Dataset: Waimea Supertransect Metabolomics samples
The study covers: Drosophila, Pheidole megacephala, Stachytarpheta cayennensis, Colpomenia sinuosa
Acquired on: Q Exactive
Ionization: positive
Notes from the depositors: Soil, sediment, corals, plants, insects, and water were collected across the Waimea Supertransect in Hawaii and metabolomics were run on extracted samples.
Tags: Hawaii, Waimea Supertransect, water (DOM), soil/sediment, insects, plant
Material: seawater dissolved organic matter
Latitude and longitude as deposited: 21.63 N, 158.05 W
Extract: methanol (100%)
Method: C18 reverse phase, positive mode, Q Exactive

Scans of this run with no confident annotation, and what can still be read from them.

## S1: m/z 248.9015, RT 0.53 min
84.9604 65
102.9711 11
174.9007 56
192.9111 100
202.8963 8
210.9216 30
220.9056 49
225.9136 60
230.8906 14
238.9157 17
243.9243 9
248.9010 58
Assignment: Likely inorganic or metal-containing ion.

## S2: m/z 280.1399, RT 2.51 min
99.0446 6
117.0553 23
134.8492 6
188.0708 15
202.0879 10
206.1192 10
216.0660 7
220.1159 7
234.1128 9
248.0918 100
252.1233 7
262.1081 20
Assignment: Fragments with one fitting formula: 117.0553 C5H9O3+, 99.0446 C5H7O2+.

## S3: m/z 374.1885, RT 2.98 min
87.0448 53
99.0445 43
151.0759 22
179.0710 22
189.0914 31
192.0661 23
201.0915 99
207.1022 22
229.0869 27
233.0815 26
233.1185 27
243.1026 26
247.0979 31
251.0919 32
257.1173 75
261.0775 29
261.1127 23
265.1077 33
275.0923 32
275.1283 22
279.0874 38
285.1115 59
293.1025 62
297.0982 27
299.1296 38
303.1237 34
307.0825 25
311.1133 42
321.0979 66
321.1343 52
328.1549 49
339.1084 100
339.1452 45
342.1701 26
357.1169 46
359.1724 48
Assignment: Fragments with one fitting formula: 99.0445 C5H7O2+, 87.0448 C4H7O2+.

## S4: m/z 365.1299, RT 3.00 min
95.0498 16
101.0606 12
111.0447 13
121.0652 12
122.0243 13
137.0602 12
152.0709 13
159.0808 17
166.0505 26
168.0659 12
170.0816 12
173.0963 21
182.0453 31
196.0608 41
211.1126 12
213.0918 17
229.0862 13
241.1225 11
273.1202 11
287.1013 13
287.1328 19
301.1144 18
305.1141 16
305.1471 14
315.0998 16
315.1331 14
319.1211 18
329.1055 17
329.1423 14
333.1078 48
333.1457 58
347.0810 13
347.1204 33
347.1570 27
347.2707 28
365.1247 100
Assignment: Neutral losses: H2O to 347.1204, CH2O2 + H2O to 301.1144. Fragments with one fitting formula: 121.0652 C8H9O+, 111.0447 C6H7O2+, 101.0606 C5H9O2+, 95.0498 C6H7O+.

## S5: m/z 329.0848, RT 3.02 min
87.0447 2
89.0604 17 C4H9O2+
90.0637 8
103.0396 1
117.0550 63 C5H9O3+
118.0584 37
133.0861 8 C6H13O3+
134.0895 6
161.0812 4 C7H13O4+
162.0845 4
167.0319 2
177.0915 1
177.1125 3 C8H17O4+
178.1158 2
185.0423 5 C6H10NaO5+
205.0865 1
239.0527 7 C9H12NaO6+
257.0631 8 C9H14NaO7+
293.1020 1
312.1737 12
329.0844 100 precursor
Assignment: C12H18NaO9+; most likely C12H18O9 as [M+Na]+. No structure assigned.
Structure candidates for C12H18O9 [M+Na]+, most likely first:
- CC(O)C(=O)OC(C)C(=O)OC(C)C(=O)OC(C)C(=O)O (0.26)
- CC(OC(=O)C(C)OC(C)C(=O)OC(C)C(=O)O)C(=O)O (0.04)
- C=CC(=O)OOCC(O)COCC(O)COOC(=O)C=C (0.04)
- none of these (0.66)

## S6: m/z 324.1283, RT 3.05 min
81.0707 4 C6H9+
88.0764 100
91.0396 3
95.0862 4
101.0602 2
113.0602 2
114.0555 3
125.0601 2
127.0394 19 C6H7O3+
131.0815 3
141.0550 6 C7H9O3+
145.0496 6 C6H9O4+
155.0703 5 C8H11O3+
163.0604 5 C6H11O5+
199.0602 4
217.0708 10 C9H13O6+
220.1698 3
235.0822 3
237.1965 52
247.1175 4 C11H19O6+
306.0985 3
306.1364 2
307.2384 7
Assignment: Ion formula probably C12H22NO9+. This scan alone may not settle the call.

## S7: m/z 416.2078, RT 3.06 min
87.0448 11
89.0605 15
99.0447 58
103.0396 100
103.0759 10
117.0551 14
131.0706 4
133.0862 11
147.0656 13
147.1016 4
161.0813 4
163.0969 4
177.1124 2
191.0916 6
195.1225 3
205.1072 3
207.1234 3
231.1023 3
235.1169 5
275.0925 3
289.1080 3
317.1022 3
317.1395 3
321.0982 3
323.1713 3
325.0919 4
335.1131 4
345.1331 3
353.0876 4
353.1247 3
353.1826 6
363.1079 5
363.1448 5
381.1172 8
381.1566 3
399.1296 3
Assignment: Tentative formulas, best first: C23H30NO6+ (75% of fragment height). Assuming C23H30NO6+: fragment formulas: 191.0916 C8H15O5+, 163.0969 C7H15O4+, 161.0813 C7H13O4+, 147.0656 C6H11O4+, 117.0551 C5H9O3+, 103.0759 C5H11O2+, 103.0396 C4H7O3+, 99.0447 C5H7O2+, 87.0448 C4H7O2+.

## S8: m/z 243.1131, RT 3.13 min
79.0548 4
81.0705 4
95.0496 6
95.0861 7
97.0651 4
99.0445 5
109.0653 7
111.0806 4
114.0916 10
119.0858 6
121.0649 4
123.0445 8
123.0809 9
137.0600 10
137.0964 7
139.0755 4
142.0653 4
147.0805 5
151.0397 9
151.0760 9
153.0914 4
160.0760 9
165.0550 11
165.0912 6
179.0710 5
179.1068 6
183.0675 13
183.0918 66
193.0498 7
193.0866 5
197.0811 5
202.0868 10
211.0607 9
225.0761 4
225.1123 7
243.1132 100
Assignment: Neutral losses: C2H4O2 to 183.0918. Fragments with one fitting formula: 142.0653 C10H8N+, 123.0809 C8H11O+, 123.0445 C7H7O2+, 119.0858 C9H11+, 109.0653 C7H9O+, 97.0651 C6H9O+, 95.0861 C7H11+, 95.0496 C6H7O+, 81.0705 C6H9+, 79.0548 C6H7+. Tentative formulas, best first: C14H15N2O2+ (71% of fragment height).

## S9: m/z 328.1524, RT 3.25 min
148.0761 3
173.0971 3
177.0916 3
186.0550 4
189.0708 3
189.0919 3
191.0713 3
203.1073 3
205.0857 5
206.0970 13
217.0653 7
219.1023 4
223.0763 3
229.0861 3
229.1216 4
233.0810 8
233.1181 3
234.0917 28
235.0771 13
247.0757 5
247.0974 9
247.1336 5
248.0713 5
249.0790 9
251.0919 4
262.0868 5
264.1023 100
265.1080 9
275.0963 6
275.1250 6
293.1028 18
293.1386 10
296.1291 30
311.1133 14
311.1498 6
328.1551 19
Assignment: Probably not a sample metabolite as such: calcium adduct ion, CaC14H28N2O2S+.

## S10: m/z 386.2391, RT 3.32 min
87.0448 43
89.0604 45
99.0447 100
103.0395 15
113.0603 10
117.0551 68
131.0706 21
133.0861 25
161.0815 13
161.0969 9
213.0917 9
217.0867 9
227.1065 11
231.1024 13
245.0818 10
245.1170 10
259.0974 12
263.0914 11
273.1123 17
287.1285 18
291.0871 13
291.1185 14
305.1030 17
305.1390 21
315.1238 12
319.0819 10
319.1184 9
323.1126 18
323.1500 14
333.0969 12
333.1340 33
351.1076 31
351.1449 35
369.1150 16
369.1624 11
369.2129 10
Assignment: C16H36NO9+; most likely C16H32O9 as [M+NH4]+. No structure assigned. Much of the strong signal is not assigned to this ion.

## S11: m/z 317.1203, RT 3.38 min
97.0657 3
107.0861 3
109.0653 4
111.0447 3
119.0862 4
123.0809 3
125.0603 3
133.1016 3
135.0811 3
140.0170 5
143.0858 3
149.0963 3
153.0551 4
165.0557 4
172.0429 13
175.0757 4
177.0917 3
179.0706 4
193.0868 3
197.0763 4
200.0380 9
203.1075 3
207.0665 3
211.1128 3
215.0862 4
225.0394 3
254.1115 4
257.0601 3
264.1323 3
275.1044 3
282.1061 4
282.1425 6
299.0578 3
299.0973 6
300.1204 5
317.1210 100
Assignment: Ion formula probably C12H22NaO8+. This ion alone may not settle the call.

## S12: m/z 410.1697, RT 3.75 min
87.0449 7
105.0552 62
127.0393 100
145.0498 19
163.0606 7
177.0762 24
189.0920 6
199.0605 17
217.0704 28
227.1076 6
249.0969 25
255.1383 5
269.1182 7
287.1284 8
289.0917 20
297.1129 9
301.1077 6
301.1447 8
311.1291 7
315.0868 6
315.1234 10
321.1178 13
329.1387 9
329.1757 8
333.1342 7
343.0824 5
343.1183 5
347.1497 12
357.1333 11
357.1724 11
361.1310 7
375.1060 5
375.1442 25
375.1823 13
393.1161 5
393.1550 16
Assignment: Fragments with one fitting formula: 105.0552 C4H9O3+, 87.0449 C4H7O2+.

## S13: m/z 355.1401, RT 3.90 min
105.0705 8 C8H9+
109.0656 8 C7H9O+
119.0861 8 C9H11+
133.1013 8 C10H13+
145.1012 7 C11H13+
148.0759 100
149.0601 11 C9H9O2+
151.0754 8 C9H11O2+
161.0960 12 C11H13O+
173.0966 11 C12H13O+
175.0756 13 C11H11O2+
175.1113 9
189.0910 11 C12H13O2+
199.1120 8 C14H15O+
203.0709 9 C12H11O3+
203.1069 11 C13H15O2+
217.0866 16 C13H13O3+
217.1218 11
227.1073 8 C15H15O2+
231.1026 11 C14H15O3+
231.1380 9 C15H19O2+
235.0954 9
245.0810 12 C14H13O4+
245.1177 11 C15H17O3+
249.1121 9 C14H17O4+
259.0960 9
259.1334 10 C16H19O3+
263.0910 11
277.1083 19 C15H17O5+
277.1433 9 C16H21O4+
291.1239 8 C16H19O5+
296.0962 9
305.1029 11 C16H17O6+
323.1138 12 C16H19O7+
337.1299 8 C17H21O7+
337.1655 8
Assignment: Ion formula probably C17H23O8+.

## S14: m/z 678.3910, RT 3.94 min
81.0707 3
87.0448 60 C4H7O2+
89.0604 24 C4H9O2+
99.0446 29 C5H7O2+
101.0607 3
103.0396 6 C4H7O3+
117.0551 100 C5H9O3+
117.0918 3
131.0704 28 C6H11O3+
133.0863 13 C6H13O3+
139.0396 2
161.0814 9 C7H13O4+
175.0971 11 C8H15O4+
177.1122 3
200.0847 2
553.2869 2
678.3963 6 precursor
Assignment: [M+NH4]+ of C29H56O16; a weak lead is COC(=O)CCOCCOCCOCCOCCOCCOCCOCCOCCOCCOCCOCCOCC(=O)OC or something close to it. Likely class: Carboxylic acids and derivatives.
Structure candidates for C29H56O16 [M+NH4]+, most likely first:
- COC(=O)CCOCCOCCOCCOCCOCCOCCOCCOCCOCCOCCOCCOCC(=O)OC (0.37)
- COC(=O)CCOCCOCCOCCOCCOCCOCCOCCOCCOCCOCCOCCOCCC(=O)O (0.25)
- CC(=O)OCCOCCOCCOCCOCCOCCOCCOCCOCCOCCOCCOCCOCCC(=O)O (0.07)
- COC(=O)COCCOCCOCCOCCOCCOCCOCCOCCOCCOCCOCCOCCOC(C)=O (0.04)
- none of these (0.27)

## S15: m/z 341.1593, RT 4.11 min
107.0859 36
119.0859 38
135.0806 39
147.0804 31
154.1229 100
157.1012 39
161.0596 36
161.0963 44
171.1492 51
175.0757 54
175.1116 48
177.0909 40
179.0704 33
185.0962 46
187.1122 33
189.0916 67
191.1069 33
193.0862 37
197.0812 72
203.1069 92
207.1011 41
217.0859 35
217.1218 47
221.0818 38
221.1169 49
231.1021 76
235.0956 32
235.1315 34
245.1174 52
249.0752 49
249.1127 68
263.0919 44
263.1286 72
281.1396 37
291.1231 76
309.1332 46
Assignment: Likely metal adduct ion.

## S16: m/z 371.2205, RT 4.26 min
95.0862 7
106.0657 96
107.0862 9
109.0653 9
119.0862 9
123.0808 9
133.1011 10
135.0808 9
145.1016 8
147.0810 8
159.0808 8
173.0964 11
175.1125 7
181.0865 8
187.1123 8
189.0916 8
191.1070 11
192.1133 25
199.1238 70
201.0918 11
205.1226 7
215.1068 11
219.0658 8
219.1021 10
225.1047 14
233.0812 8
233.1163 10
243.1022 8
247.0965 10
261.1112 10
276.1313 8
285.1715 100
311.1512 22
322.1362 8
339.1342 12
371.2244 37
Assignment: Fragments with one fitting formula: 145.1016 C11H13+, 133.1011 C10H13+, 123.0808 C8H11O+, 119.0862 C9H11+, 109.0653 C7H9O+, 107.0862 C8H11+, 106.0657 C7H8N+, 95.0862 C7H11+.
